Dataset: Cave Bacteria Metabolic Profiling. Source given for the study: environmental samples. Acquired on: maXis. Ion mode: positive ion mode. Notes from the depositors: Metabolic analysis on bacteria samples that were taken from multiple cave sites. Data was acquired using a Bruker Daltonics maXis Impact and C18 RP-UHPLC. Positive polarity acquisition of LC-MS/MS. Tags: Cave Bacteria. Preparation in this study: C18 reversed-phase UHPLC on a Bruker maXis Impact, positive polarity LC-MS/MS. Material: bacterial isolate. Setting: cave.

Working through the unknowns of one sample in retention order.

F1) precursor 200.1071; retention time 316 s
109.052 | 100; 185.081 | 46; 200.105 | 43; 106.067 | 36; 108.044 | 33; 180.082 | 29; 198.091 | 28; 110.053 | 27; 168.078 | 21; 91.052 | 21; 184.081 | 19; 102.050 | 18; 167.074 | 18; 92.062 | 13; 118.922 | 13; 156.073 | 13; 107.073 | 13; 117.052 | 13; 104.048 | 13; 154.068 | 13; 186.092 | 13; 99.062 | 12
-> Likely formula C13H13NO ([M+H]+, ion C13H14NO+). Some main peaks are unassigned, so the spectrum may be mixed.

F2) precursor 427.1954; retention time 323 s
280.143 | 100 <C17H18N3O+>; 185.071 | 21 <C11H9N2O+>; 213.065 | 21 <C12H9N2O2+>; 212.082 | 19 <C12H10N3O+>; 281.146 | 18; 167.060 | 13 <C11H7N2+>; 195.055 | 11 <C12H7N2O+>; 262.131 | 10; 168.065 | 4; 308.139 | 4; 223.091 | 3; 214.071 | 3; 263.138 | 3; 224.085 | 3; 268.106 | 3; 133.067 | 3; 186.073 | 2; 196.055 | 2; 105.071 | 2; 140.053 | 2; 250.095 | 2; 233.129 | 2
-> Tentatively CCC(C)C(NC(=O)c1cc2c(cn1)[nH]c1ccccc12)C(=O)NC(C(=O)O)C(C)O or a related isomer (C22H26N4O5, [M+H]+). Likely class: Carboxylic acids and derivatives. Confidence 0.50.
Candidates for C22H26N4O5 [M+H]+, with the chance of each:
30% CC(C)CC(NC(=O)c1cc2c(cn1)[nH]c1ccccc12)C(=O)NC(C(=O)O)C(C)O
29% CCC(C)C(NC(=O)c1cc2c(cn1)[nH]c1ccccc12)C(=O)NC(C(=O)O)C(C)O
41% other

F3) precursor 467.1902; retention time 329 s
324.133 | 100 <C18H18N3O3+>; 306.123 | 42 <C18H16N3O2+>; 307.126 | 16; 325.138 | 16; 236.083 | 13 <C14H10N3O+>; 278.127 | 8 <C17H16N3O+>; 213.066 | 6 <C12H9N2O2+>; 110.072 | 6 <C5H8N3+>; 211.047 | 5 <C7H7N4O4+>; 185.072 | 5 <C11H9N2O+>; 238.069 | 4 <C11H12NO5+>; 268.074 | 4 <C14H10N3O3+>; 221.105 | 4; 257.054 | 4; 256.068 | 4; 183.059 | 4; 116.071 | 3; 195.054 | 3; 414.174 | 3; 324.205 | 3; 239.080 | 3; 288.800 | 3
-> Likely formula C24H26N4O6 ([M+H]+, ion C24H27N4O6+). Likely class: Carboxylic acids and derivatives. A better scan would help confirm this. Confidence 0.91.
Candidates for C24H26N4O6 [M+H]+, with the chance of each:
11% CC(C)CC(NC(=O)c1nc(C(=O)O)cc2c1[nH]c1ccccc12)C(=O)N1CCCC1C(=O)O (in silico)
89% other

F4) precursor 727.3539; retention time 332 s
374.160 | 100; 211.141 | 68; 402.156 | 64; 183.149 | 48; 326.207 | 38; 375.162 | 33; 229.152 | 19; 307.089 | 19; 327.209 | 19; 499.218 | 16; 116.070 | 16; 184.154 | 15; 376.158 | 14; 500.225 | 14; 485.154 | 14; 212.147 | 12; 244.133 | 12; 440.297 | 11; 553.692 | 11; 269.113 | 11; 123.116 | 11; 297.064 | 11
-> Low-mass fragments fit 116.070 C5H10NO2+.

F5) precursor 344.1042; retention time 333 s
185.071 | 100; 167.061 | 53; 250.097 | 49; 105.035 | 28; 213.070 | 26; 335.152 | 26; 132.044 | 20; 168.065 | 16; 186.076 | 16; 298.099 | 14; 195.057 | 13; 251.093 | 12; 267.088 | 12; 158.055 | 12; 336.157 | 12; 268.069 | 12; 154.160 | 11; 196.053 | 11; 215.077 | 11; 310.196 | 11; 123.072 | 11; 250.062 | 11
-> Neutral losses: CH2O2 to 298.099.

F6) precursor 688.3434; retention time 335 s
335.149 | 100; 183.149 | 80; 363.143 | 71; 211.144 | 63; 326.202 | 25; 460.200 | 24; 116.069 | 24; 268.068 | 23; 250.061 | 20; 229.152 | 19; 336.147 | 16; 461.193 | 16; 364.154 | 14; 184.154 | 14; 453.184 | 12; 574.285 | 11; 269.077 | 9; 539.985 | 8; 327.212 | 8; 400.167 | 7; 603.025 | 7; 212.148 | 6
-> Low-mass fragments fit 116.069 C5H10NO2+.

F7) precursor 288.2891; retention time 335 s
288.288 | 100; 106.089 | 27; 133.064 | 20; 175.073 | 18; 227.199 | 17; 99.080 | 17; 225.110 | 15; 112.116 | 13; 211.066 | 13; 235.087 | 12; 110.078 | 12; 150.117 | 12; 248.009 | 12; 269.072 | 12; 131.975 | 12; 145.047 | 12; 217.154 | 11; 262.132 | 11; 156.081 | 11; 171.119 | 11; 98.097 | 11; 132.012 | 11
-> Ion formula probably C17H38NO2+. A better scan would help confirm this. Some main peaks are unassigned, so the spectrum may be mixed.

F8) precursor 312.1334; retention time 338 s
185.071 | 100 <C11H9N2O+>; 167.060 | 97 <C11H7N2+>; 266.128 | 68 <C16H16N3O+ (loss of CH2O2)>; 213.065 | 30 <C12H9N2O2+ (loss of C5H9NO)>; 248.117 | 22 <C16H14N3+ (loss of CH2O2 + H2O)>; 195.055 | 22 <C12H7N2O+>; 186.074 | 17; 267.131 | 16; 168.063 | 12; 194.068 | 8; 140.049 | 7 <C10H6N+>; 181.075 | 6 <C12H9N2+>; 249.120 | 5; 312.135 | 4 <C17H18N3O3+ precursor>; 214.070 | 3; 221.105 | 3; 196.058 | 3; 268.137 | 2; 182.079 | 2; 141.054 | 1; 211.075 | 1; 215.069 | 1
-> Tentatively CC(C)C(NC(=O)c1cc2c(cn1)[nH]c1ccccc12)C(=O)O (C17H17N3O3, [M+H]+). Confidence 0.58.
Candidates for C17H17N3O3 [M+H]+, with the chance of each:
58% CC(C)C(NC(=O)c1cc2c(cn1)[nH]c1ccccc12)C(=O)O
5% CC(C)C(NC(=O)c1nccc2c1[nH]c1ccccc12)C(=O)O (in silico)
37% other

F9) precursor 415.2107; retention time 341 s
119.086 | 100 <C9H11+>; 107.087 | 18 <C8H11+>; 120.086 | 12; 135.081 | 12 <C9H11O+>; 91.052 | 11; 269.090 | 11; 136.085 | 10; 336.160 | 10; 295.188 | 9 <C17H27O4+>; 99.045 | 8 <C5H7O2+>; 313.199 | 8; 399.054 | 7; 346.183 | 7; 251.159 | 7; 93.068 | 7 <C7H9+>; 227.049 | 7; 104.059 | 6; 257.062 | 6; 139.091 | 6; 211.196 | 6; 146.032 | 6; 153.047 | 6
-> Likely formula C24H30O6 ([M+H]+, ion C24H31O6+). A better scan would help confirm this. Confidence 0.73.

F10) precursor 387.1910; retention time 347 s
175.015 | 100 <C6H8O4P+>; 331.130 | 51 <C15H24O6P+ (loss of C4H8)>; 275.066 | 24 <C11H16O6P+>; 227.048 | 16 <C10H12O4P+>; 231.077 | 16 <C10H16O4P+>; 147.115 | 10; 332.136 | 9; 176.021 | 7; 83.049 | 5 <C5H7O+>; 181.029 | 4; 101.060 | 3; 157.076 | 3; 91.058 | 3; 187.016 | 3; 387.187 | 3; 193.028 | 3; 98.985 | 3; 185.131 | 3; 283.058 | 3; 321.043 | 3; 211.137 | 3; 330.676 | 3
-> Ion formula probably C19H32O6P+. Confidence 0.66.
Candidates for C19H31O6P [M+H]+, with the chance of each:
18% CC(C)(C)c1ccc(OP2(=O)OCC(CO)(CO)CO2)c(C(C)(C)C)c1 (in silico)
82% other

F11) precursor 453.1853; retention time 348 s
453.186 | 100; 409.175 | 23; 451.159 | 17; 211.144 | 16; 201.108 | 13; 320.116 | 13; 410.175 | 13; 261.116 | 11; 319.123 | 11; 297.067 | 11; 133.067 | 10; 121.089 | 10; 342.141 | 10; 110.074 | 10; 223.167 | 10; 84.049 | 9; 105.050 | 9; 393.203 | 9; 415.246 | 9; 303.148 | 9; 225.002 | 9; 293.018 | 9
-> Ion formula probably C24H30NaO7+. This ion alone may not settle the call.

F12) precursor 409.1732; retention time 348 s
409.172 | 100 <C21H26N2NaO5+ precursor>; 266.128 | 22; 213.068 | 15; 185.066 | 13; 248.110 | 11 <C17H14NO+>; 195.059 | 11; 110.071 | 10; 111.079 | 10; 156.151 | 10; 287.205 | 9; 229.023 | 9; 368.241 | 9; 215.085 | 9; 262.077 | 9; 225.179 | 8; 350.174 | 8 <C20H25NNaO3+ (loss of CHNO2)>; 366.165 | 8 <C20H25NNaO4+ (loss of HNCO)>; 109.110 | 8; 184.054 | 8; 273.095 | 8; 144.050 | 8; 311.038 | 8
-> Ion formula probably C21H26N2NaO5+. This ion alone may not settle the call. Confidence 0.70.

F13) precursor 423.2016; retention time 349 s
280.144 | 100 <C17H18N3O+>; 281.146 | 21; 185.071 | 19 <C11H9N2O+>; 213.066 | 15 <C12H9N2O2+>; 167.060 | 9 <C11H7N2+>; 195.055 | 8 <C12H7N2O+>; 308.138 | 5 <C18H18N3O2+>; 262.132 | 4 <C17H16N3+>; 212.082 | 3; 224.081 | 3; 282.149 | 3; 186.073 | 3; 214.069 | 2; 168.064 | 2; 196.058 | 1
-> Tentatively CC(C)CC(NC(=O)c1cc2c(cn1)[nH]c1ccccc12)C(=O)N1CCCC1C(=O)O or a related isomer (C23H26N4O4, [M+H]+). Likely class: Carboxylic acids and derivatives. Confidence 0.67.
Candidates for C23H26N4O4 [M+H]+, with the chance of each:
67% CC(C)CC(NC(=O)c1cc2c(cn1)[nH]c1ccccc12)C(=O)N1CCCC1C(=O)O
6% CCC(C)C(NC(=O)c1cc2c(cn1)[nH]c1ccccc12)C(=O)N1CCCC1C(=O)O
27% other

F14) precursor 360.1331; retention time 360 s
185.071 | 100 <C11H9N2O+>; 167.060 | 94 <C11H7N2+>; 314.128 | 61 <C20H16N3O+ (loss of CH2O2)>; 213.065 | 36 <C12H9N2O2+>; 195.055 | 25 <C12H7N2O+>; 186.074 | 13; 296.119 | 10 <C20H14N3+ (loss of CH2O2 + H2O)>; 168.061 | 9; 223.073 | 8; 169.077 | 8 <C11H9N2+>; 315.129 | 7; 214.066 | 7; 140.047 | 6; 224.073 | 5 <C14H10NO2+>; 297.108 | 5; 133.068 | 5; 103.054 | 5 <C8H7+>; 107.027 | 4; 185.123 | 3; 255.169 | 3; 108.088 | 3; 232.110 | 3
-> Likely O=C(NC(Cc1ccccc1)C(=O)O)c1nccc2c1[nH]c1ccccc12 (C21H17N3O3, [M+H]+). Confidence 0.72.
Candidates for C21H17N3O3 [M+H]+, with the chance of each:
72% O=C(NC(Cc1ccccc1)C(=O)O)c1nccc2c1[nH]c1ccccc12
6% O=C(NC(Cc1ccccc1)C(=O)O)c1cc2c(cn1)[nH]c1ccccc12
22% other

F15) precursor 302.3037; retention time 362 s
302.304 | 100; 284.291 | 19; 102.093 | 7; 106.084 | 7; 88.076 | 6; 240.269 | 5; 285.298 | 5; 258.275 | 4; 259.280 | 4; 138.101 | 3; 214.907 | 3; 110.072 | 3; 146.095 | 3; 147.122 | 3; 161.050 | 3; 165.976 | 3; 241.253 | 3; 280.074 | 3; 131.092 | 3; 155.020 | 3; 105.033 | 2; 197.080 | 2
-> Ion formula probably C18H40NO2+.

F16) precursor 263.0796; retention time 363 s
167.060 | 100; 185.069 | 23; 140.049 | 21 <C10H6N+>; 168.067 | 15; 179.080 | 11; 186.066 | 11; 103.053 | 10; 147.036 | 9; 227.035 | 8; 107.056 | 7; 220.125 | 7; 245.063 | 7; 192.057 | 7; 232.098 | 7; 78.041 | 7; 161.055 | 7; 187.081 | 7; 249.160 | 7; 202.164 | 6; 215.140 | 6; 261.196 | 6; 230.107 | 6
-> Likely formula C14H12N2O2 ([M+Na]+, ion C14H12N2NaO2+). Confidence 0.77.
Candidates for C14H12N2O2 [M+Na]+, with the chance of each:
50% CCOC(=O)c1cc2c(cn1)[nH]c1ccccc12
8% CCOC(=O)c1cc2c3ccccc3nc-2c[nH]1
42% other

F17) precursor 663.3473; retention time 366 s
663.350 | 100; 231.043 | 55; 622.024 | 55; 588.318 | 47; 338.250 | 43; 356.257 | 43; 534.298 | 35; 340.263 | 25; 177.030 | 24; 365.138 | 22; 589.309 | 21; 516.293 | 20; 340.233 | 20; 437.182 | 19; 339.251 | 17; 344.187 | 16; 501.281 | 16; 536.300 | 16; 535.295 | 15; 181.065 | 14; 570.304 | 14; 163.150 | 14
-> Neutral losses: C2H5NO2 to 588.318.

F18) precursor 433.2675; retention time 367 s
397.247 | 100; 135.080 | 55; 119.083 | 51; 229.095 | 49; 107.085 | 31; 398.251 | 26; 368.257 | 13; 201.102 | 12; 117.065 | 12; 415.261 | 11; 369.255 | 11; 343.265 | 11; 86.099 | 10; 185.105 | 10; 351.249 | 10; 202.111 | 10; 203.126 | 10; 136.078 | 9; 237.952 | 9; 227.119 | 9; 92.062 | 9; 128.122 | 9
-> Neutral losses: H2O to 415.261, 2 H2O to 397.247, CH2O2 + H2O to 369.255. Formula candidates: C24H37N2O5+ (87% of fragment height).

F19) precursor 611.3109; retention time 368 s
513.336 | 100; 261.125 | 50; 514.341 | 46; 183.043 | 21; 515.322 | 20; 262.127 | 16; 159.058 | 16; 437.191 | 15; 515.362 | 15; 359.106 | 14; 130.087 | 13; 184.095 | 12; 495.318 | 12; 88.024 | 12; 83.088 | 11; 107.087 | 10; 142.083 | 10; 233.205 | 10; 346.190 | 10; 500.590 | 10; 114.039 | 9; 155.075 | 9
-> Neutral losses: H3PO4 to 513.336. Low-mass fragments fit 107.087 C8H11+.

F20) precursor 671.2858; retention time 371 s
671.286 | 100 <C30H48NaO15+ precursor>; 295.112 | 34; 395.163 | 30 <C18H28NaO8+>; 209.078 | 27 <C9H14NaO4+>; 485.192 | 25 <C19H33O14+>; 567.236 | 21 <C26H40NaO12+>; 299.108 | 21; 399.155 | 21 <C15H27O12+>; 313.126 | 20; 571.230 | 20; 195.063 | 19; 481.205 | 18; 385.158 | 18 <C20H26NaO6+>; 471.173 | 17; 213.074 | 17; 281.097 | 15; 309.130 | 15; 381.152 | 12; 382.153 | 11; 396.170 | 11; 175.112 | 9 <C12H15O+>; 196.059 | 9
-> Likely formula C30H48O15 ([M+Na]+, ion C30H48NaO15+). A better scan would help confirm this. Confidence 0.78.

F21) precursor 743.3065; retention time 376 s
743.308 | 100 <C33H52NaO17+ precursor>; 381.149 | 39; 295.113 | 31; 195.064 | 21; 553.222 | 20; 281.098 | 18; 467.189 | 17; 471.183 | 16; 299.109 | 16; 639.269 | 15; 453.179 | 14; 213.071 | 13; 209.076 | 12; 557.216 | 11 <C24H38NaO13+>; 385.145 | 10; 554.221 | 10; 643.248 | 9; 468.197 | 9; 367.135 | 9; 640.286 | 8; 368.154 | 7; 383.151 | 7
-> Likely formula C33H52O17 ([M+Na]+, ion C33H52NaO17+). Likely class: Carboxylic acids and derivatives. A better scan would help confirm this. Confidence 0.92.
Candidates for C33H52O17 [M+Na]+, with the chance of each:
14% COC(=O)CC(C)OC(=O)CC(C)OC(=O)CC(C)OC(=O)CC(C)OC(=O)CC(C)OC(=O)CC(C)OC(=O)CC(C)OC(=O)CC(C)O (in silico)
86% other

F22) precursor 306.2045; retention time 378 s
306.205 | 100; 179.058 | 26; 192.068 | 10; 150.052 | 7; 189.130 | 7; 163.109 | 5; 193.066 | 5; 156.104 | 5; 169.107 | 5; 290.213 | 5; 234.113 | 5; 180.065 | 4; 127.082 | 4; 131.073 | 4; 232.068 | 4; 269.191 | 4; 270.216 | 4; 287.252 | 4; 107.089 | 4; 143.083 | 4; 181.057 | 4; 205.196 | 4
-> Formula candidates: C18H28NO3+ (41% of fragment height).
